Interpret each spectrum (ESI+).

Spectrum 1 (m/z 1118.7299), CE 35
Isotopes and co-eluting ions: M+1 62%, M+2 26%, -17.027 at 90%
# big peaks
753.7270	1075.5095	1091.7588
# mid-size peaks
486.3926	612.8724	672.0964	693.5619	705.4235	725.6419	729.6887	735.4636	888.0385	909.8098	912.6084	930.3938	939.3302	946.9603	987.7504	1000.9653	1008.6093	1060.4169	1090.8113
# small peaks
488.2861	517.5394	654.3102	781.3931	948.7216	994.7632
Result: Tentative composition C60H96N9O11+. This ion alone may not settle the call. Some main peaks are unassigned, so the spectrum may be mixed. tR 47.3 min.

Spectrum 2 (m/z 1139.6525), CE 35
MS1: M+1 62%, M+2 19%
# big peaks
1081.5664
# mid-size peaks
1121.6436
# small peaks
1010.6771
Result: Tentatively Aureobasidin A, CCC(C)C1NC(=O)C2CCCN2C(=O)C(Cc2ccccc2)N(C)C(=O)C(Cc2ccccc2)NC(=O)C(C(C)C)N(C)C(=O)C(C(C)CC)OC(=O)C(C(C)(C)O)N(C)C(=O)C(CC(C)C)NC(=O)C(C(C)C)N(C)C1=O or a related isomer (C60H92N8O11, [M+K]+). This ion alone may not settle the call. tR 47.2 min.
Annotated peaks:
  1081.5664: C56H82KN8O11+
  1121.6436: C60H90KN8O10+

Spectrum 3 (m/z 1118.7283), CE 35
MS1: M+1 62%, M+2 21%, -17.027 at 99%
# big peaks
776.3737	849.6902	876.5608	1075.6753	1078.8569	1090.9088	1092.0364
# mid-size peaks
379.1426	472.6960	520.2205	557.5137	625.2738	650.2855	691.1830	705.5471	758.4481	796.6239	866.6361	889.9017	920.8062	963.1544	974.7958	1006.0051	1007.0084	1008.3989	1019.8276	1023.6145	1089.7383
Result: Tentative composition C60H96N9O11+. This ion alone may not settle the call. Some main peaks are unassigned, so the spectrum may be mixed. tR 47.4 min.

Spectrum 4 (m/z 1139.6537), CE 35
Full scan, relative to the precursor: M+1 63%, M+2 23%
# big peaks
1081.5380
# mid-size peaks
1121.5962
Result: Tentative composition C60H92KN8O11+. This ion alone may not settle the call. Some main peaks are unassigned, so the spectrum may be mixed. tR 47.4 min.

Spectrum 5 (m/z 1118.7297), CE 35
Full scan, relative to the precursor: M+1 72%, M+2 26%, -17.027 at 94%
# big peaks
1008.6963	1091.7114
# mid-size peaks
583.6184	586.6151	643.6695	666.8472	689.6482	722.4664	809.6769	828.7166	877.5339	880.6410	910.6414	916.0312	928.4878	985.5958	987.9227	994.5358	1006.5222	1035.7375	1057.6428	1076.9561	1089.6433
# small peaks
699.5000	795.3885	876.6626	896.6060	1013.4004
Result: Tentatively Aureobasidin A, CCC(C)C1NC(=O)C2CCCN2C(=O)C(Cc2ccccc2)N(C)C(=O)C(Cc2ccccc2)NC(=O)C(C(C)C)N(C)C(=O)C(C(C)CC)OC(=O)C(C(C)(C)O)N(C)C(=O)C(CC(C)C)NC(=O)C(C(C)C)N(C)C1=O or a related isomer (C60H92N8O11, [M+NH4]+). This ion alone may not settle the call. tR 47.1 min.
Annotated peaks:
  795.3885: C40H55N6O11+
  1091.7114: C59H95N8O11+

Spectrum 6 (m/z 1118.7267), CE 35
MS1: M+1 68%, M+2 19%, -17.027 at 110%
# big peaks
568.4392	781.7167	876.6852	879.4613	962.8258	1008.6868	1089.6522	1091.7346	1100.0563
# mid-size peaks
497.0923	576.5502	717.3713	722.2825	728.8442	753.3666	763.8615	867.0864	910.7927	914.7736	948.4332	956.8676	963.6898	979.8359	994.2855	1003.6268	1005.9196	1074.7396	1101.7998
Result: Composition C60H96N9O11+; not identified further. This ion alone may not settle the call. Some main peaks are unassigned, so the spectrum may be mixed. tR 47.2 min.

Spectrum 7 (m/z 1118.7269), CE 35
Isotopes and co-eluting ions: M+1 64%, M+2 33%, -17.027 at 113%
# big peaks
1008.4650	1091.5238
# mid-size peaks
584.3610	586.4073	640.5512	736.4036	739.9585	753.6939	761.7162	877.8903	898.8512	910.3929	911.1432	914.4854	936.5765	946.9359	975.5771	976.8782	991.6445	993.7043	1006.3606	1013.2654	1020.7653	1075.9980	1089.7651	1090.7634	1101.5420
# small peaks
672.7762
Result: Tentative composition C60H96N9O11+. This ion alone may not settle the call. Some main peaks are unassigned, so the spectrum may be mixed. tR 47.1 min.

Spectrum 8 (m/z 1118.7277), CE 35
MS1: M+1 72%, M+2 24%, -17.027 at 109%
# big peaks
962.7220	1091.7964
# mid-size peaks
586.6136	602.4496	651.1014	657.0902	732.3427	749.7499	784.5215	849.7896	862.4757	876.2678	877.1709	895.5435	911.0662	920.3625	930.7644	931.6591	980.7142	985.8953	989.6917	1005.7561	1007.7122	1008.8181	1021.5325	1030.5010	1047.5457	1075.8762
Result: Tentative composition C60H96N9O11+. This ion alone may not settle the call. Some main peaks are unassigned, so the spectrum may be mixed. tR 47.1 min.

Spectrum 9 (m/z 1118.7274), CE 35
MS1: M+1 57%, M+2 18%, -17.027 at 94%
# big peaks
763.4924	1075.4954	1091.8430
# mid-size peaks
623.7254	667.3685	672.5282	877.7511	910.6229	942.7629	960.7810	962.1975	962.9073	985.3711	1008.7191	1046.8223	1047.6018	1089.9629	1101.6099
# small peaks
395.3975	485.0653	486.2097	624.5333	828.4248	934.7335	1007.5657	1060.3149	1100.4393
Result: Composition C60H96N9O11+; not identified further. This ion alone may not settle the call. Some main peaks are unassigned, so the spectrum may be mixed. tR 47.0 min.

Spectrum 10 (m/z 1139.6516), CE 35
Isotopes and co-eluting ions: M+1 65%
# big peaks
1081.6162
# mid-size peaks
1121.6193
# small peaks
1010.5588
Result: Tentatively Aureobasidin A, CCC(C)C1NC(=O)C2CCCN2C(=O)C(Cc2ccccc2)N(C)C(=O)C(Cc2ccccc2)NC(=O)C(C(C)C)N(C)C(=O)C(C(C)CC)OC(=O)C(C(C)(C)O)N(C)C(=O)C(CC(C)C)NC(=O)C(C(C)C)N(C)C1=O or a related isomer (C60H92N8O11, [M+K]+). This ion alone may not settle the call. tR 47.3 min.

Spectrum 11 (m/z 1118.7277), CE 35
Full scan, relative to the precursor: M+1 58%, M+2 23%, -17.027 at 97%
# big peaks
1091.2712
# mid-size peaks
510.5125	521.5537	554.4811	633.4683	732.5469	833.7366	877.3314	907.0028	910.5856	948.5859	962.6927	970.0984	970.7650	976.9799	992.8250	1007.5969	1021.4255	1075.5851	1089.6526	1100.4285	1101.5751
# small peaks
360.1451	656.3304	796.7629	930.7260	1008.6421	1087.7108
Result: Tentative composition C60H96N9O11+. This ion alone may not settle the call. Some main peaks are unassigned, so the spectrum may be mixed. tR 47.3 min.

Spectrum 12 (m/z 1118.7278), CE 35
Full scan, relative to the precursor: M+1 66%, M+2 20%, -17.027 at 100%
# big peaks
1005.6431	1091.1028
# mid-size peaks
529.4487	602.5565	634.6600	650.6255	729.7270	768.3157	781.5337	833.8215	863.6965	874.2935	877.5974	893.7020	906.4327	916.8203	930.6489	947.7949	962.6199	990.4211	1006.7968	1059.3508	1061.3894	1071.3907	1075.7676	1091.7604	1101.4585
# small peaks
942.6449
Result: Tentative composition C60H96N9O11+. This ion alone may not settle the call. Some main peaks are unassigned, so the spectrum may be mixed. tR 47.0 min.

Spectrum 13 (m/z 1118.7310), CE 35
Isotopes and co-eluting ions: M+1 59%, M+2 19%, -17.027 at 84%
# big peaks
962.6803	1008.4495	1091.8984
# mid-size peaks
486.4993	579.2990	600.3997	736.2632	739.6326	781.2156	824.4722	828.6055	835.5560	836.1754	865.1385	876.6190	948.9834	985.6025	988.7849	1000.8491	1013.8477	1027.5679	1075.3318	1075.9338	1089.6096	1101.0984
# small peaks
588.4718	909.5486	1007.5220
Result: Tentative composition C60H96N9O11+. This ion alone may not settle the call. Some main peaks are unassigned, so the spectrum may be mixed. tR 47.2 min.

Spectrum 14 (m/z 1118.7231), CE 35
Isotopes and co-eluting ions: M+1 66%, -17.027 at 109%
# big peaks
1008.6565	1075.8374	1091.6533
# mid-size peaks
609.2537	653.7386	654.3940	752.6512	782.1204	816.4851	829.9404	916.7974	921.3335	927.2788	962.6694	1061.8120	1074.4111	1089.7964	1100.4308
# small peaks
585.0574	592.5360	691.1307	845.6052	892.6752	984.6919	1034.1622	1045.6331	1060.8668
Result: Tentative composition C60H96N9O11+. This ion alone may not settle the call. Some main peaks are unassigned, so the spectrum may be mixed. tR 47.3 min.

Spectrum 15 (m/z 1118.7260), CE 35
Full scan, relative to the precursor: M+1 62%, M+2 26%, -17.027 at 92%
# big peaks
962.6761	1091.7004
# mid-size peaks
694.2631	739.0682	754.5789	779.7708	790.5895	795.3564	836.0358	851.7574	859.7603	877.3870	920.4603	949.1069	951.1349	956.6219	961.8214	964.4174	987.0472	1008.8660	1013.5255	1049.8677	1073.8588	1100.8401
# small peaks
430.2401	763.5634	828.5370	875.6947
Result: Tentative composition C60H96N9O11+. This ion alone may not settle the call. tR 47.0 min.

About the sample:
Source given for the study: Brassica oleracea var. capitata
Acquired on: LTQ-FT (Thermo Fisher Scientific)
Sample metadata: organism: Brassica oleracea var. capitata; cultivar: Teruyoshi; tissue: leaf
Project: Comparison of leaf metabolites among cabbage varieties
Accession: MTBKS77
